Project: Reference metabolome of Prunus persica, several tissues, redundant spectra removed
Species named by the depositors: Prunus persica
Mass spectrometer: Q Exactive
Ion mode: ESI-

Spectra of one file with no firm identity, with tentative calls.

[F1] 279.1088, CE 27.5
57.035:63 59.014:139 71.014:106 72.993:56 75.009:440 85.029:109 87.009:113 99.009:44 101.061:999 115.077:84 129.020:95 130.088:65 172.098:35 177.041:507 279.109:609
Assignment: Tentative composition C11H19O8-. Estimated probability 0.87.
Peak assignments: 279.109 = precursor; 177.041 = C6H9O6-; 129.020 = C5H5O4-; 115.077 = C6H11O2-; 101.061 = C5H9O2-; 99.009 = C4H3O3-; 87.009 = C3H3O3-; 85.029 = C4H5O2-; 75.009 = C2H3O3-; 72.993 = C2HO3-; 71.014 = C3H3O2-; 59.014 = C2H3O2-; 57.035 = C3H5O-

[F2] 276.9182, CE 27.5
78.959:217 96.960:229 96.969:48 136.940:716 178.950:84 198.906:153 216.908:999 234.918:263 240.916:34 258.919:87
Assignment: Reads as inorganic or metal-containing ion. Estimated probability 0.80.

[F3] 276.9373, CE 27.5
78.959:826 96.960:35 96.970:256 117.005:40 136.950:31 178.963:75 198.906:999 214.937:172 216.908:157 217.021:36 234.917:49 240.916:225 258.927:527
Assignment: Reads as inorganic or metal-containing ion. Estimated probability 0.80.

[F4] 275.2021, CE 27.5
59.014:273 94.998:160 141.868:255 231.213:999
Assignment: Tentative composition C18H27O2-. Estimated probability 0.87.
Peak assignments: 231.213 = C17H27-; 59.014 = C2H3O2-

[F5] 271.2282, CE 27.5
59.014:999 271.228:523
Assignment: Tentative composition C16H31O3-. Estimated probability 0.61.
Peak assignments: 271.228 = precursor; 59.014 = C2H3O2-

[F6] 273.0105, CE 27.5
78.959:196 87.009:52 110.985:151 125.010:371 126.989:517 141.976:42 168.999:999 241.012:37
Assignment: Candidate ion formulas, none certain: C7H13O7S2-, score 0.14.

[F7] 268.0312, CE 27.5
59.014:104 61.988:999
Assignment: Small ions: 59.014 C2H3O2-. Candidate ion formulas, none certain: C7H10NO10-, score 0.75; C8H14NO5S2-, score 0.15.

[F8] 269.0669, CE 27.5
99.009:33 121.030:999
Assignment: Tentative composition C12H13O7-. Estimated probability 0.83.
Peak assignments: 121.030 = C7H5O2-
